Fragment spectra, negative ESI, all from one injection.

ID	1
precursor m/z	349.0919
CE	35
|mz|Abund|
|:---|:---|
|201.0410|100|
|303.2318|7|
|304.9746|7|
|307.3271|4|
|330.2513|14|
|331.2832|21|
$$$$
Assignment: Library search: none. Candidate ion formulas, none certain: C17H17O8- 0.12. Retention time: 4075 s.

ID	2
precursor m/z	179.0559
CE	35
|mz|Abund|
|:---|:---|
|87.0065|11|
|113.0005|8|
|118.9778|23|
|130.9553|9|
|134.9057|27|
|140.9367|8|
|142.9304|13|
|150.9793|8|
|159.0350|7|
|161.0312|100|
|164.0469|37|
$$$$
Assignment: Best ion formula, uncertain: C6H11O6-. Much of the strong signal is not assigned to this ion. The spectrum may be mixed. Retention time: 4067 s.

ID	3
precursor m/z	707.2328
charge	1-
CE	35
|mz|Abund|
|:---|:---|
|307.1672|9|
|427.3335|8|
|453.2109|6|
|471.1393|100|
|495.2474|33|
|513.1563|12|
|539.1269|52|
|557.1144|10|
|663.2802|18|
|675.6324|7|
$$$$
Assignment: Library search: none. Candidate ion formulas, none certain: C32H39N2O16- 0.09. Retention time: 4033 s.

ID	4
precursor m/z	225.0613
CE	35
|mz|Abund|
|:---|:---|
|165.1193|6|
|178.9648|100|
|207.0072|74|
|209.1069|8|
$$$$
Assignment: Best ion formula, uncertain: C7H13O8-. This ion alone may not settle the call. Much of the strong signal is not assigned to this ion. The spectrum may be mixed. Retention time: 4066 s.

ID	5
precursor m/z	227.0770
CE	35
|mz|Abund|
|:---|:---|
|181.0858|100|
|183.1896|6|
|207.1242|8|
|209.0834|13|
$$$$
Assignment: Composition C7H15O8-; not identified further. This ion alone may not settle the call. Much of the strong signal is not assigned to this ion. Retention time: 4106 s.

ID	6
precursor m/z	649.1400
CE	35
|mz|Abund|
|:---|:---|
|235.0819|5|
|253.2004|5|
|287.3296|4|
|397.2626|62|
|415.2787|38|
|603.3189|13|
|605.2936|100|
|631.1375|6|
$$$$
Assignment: Best ion formula, uncertain: C29H29O17-. A better scan would help confirm this. Much of the strong signal is not assigned to this ion. Retention time: 4123 s.

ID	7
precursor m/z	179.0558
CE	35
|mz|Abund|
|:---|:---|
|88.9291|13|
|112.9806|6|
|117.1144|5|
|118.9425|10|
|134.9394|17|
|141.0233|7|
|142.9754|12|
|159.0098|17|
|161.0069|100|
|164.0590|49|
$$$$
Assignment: Best ion formula, uncertain: C6H11O6-. A better scan would help confirm this. Much of the strong signal is not assigned to this ion. Retention time: 4099 s.

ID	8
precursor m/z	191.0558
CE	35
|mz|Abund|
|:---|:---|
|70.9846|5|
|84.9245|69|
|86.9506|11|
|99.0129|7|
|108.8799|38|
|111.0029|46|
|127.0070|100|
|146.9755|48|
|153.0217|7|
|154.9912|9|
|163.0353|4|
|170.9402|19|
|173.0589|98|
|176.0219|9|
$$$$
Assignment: Best ion formula, uncertain: C7H11O6-. Much of the strong signal is not assigned to this ion. Retention time: 4135 s.

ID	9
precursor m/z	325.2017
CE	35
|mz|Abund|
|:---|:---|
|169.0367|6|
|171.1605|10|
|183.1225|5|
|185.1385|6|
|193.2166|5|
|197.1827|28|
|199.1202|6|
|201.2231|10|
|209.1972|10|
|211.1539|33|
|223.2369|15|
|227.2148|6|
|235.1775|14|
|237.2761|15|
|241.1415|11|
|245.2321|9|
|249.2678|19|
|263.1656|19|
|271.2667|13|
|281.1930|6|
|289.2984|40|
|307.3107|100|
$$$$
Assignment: Best ion formula, uncertain: C18H29O5-. Much of the strong signal is not assigned to this ion. Retention time: 4026 s.

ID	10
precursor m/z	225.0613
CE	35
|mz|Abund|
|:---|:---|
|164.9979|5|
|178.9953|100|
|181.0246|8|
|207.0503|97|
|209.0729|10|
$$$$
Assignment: Best ion formula, uncertain: C7H13O8-. Much of the strong signal is not assigned to this ion. Retention time: 4039 s.

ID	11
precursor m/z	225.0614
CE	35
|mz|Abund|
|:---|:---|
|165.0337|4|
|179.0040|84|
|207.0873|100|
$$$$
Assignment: Best ion formula, uncertain: C7H13O8-. This ion alone may not settle the call. Much of the strong signal is not assigned to this ion. Retention time: 4119 s.

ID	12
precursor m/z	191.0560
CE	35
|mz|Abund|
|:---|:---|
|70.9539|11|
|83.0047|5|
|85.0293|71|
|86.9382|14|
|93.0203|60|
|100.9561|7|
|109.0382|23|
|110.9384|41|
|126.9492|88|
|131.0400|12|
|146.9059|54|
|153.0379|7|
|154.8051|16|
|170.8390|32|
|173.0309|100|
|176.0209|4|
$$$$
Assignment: Best ion formula, uncertain: C7H11O6-. Much of the strong signal is not assigned to this ion. Retention time: 4075 s.

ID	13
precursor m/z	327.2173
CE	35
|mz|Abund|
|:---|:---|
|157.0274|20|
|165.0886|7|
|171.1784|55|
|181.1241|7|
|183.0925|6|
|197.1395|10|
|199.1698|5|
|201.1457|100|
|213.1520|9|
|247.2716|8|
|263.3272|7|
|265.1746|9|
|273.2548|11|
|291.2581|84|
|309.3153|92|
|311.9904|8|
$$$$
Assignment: Best ion formula, uncertain: C18H31O5-. Much of the strong signal is not assigned to this ion. Retention time: 4052 s.

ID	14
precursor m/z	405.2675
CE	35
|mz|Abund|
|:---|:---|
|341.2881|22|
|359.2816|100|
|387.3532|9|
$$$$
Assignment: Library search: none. Candidate ion formulas, none certain: C21H41O5S- 0.32. Retention time: 4059 s.

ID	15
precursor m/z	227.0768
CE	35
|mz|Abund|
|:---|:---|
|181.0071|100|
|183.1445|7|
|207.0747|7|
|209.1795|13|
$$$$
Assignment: Composition C7H15O8-; not identified further. This ion alone may not settle the call. Much of the strong signal is not assigned to this ion. Retention time: 4136 s.

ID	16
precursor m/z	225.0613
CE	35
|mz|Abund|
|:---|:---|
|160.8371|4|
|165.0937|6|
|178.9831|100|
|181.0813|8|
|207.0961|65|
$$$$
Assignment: Best ion formula, uncertain: C7H13O8-. A better scan would help confirm this. Much of the strong signal is not assigned to this ion. Retention time: 4087 s.

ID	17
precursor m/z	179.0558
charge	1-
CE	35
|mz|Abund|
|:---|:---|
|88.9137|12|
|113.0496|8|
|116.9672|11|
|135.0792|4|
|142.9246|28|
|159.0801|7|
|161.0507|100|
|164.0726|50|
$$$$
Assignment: Likely formula C6H12O6 ([M-H]-, ion C6H11O6-). Much of the strong signal is not assigned to this ion. Retention time: 4122 s.

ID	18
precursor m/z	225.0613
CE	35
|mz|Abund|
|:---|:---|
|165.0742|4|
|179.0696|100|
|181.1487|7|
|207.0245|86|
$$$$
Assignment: Best ion formula, uncertain: C7H13O8-. A better scan would help confirm this. Much of the strong signal is not assigned to this ion. Retention time: 4015 s.

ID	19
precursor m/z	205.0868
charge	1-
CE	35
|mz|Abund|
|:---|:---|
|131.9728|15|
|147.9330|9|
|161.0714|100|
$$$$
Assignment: Best ion formula, uncertain: C12H13O3-. A better scan would help confirm this. Much of the strong signal is not assigned to this ion. Retention time: 4040 s.

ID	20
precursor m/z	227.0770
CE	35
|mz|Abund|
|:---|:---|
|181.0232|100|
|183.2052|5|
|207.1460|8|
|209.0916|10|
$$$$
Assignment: Composition C7H15O8-; not identified further. This ion alone may not settle the call. Much of the strong signal is not assigned to this ion. The spectrum may be mixed. Retention time: 4077 s.

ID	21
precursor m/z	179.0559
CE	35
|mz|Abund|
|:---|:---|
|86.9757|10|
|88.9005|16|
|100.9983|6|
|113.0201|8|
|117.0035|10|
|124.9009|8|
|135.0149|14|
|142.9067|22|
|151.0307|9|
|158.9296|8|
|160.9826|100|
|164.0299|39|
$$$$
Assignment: Best ion formula, uncertain: C6H11O6-. Much of the strong signal is not assigned to this ion. Retention time: 3999 s.

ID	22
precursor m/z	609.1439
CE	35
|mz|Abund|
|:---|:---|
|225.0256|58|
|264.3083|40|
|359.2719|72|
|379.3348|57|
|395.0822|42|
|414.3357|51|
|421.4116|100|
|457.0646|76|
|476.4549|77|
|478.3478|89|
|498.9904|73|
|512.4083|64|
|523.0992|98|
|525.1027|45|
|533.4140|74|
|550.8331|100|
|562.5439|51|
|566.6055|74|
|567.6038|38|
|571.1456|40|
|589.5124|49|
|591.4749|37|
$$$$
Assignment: Best ion formula, uncertain: C27H29O16-. This ion alone may not settle the call. Much of the strong signal is not assigned to this ion. Retention time: 4065 s.

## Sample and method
Listed for the study as a whole: Petroselinum crispum, blank sample
Mass spectrometer: LTQ-FT (Thermo Fisher Scientific)
This injection: organism: Petroselinum crispum; tissue: shoot; cultivar: Paramount
Study: LC-MS analysis of parsley
